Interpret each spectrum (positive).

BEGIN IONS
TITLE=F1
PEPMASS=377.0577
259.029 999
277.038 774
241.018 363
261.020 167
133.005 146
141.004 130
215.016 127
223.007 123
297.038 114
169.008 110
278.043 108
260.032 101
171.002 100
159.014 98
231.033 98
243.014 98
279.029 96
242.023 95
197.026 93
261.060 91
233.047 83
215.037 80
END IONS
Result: Candidate ion formulas, none certain: C15H13N4O6S+, score 0.09. It comes off at 29 s.

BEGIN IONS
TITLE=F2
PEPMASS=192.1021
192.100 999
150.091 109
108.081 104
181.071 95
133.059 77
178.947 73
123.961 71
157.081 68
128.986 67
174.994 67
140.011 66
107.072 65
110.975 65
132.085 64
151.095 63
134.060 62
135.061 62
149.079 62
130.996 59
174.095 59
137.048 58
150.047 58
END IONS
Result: Ion formula probably C11H14NO2+. It comes off at 155 s.

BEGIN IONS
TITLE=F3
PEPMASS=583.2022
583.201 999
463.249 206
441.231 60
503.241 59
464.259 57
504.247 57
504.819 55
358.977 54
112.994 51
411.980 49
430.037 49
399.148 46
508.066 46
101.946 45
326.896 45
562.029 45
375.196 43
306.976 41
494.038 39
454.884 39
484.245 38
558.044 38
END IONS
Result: Candidate ion formulas, none certain: C27H36N4NaO5S2+, score 0.10. It comes off at 204 s.

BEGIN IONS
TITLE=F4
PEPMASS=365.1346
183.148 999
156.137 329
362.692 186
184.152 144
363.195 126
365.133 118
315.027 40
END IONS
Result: Candidate ion formulas, none certain: C17H21N2O7+, score 0.15. It comes off at 257 s.

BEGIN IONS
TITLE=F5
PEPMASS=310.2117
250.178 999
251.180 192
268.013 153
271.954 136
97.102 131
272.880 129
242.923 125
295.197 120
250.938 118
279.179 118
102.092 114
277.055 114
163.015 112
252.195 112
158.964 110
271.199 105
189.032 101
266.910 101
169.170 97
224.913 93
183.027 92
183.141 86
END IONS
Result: Low-mass fragments fit 169.170 C10H21N2+, 97.102 C7H13+. It comes off at 304 s.

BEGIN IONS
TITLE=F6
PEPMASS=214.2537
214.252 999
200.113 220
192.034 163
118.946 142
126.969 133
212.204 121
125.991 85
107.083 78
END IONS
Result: Ion formula probably C14H32N+. It comes off at 492 s.

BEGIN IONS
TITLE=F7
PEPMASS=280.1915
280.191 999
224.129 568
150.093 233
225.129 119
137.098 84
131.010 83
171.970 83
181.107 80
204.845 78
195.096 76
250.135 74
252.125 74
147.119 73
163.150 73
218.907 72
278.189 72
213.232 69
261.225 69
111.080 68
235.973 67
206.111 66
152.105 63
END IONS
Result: C16H26NO3+; most likely C16H25NO3 as [M+H]+. No structure assigned. It comes off at 537 s.

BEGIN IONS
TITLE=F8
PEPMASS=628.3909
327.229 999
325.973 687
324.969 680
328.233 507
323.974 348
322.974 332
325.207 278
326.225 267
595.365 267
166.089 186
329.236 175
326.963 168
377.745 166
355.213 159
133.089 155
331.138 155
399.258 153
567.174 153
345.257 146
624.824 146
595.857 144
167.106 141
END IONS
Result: Candidate ion formulas, none certain: C33H60NO6P2+, score 0.08. It comes off at 587 s.

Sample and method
Source given for the study: mixed oral bacterial isolates
Instrument: maXis
Sample: material: biofilm extract
Project: LCMS data from oral isolates during in vitro metabolism of sugar and lactate
Keywords: oral bacteria
Accession: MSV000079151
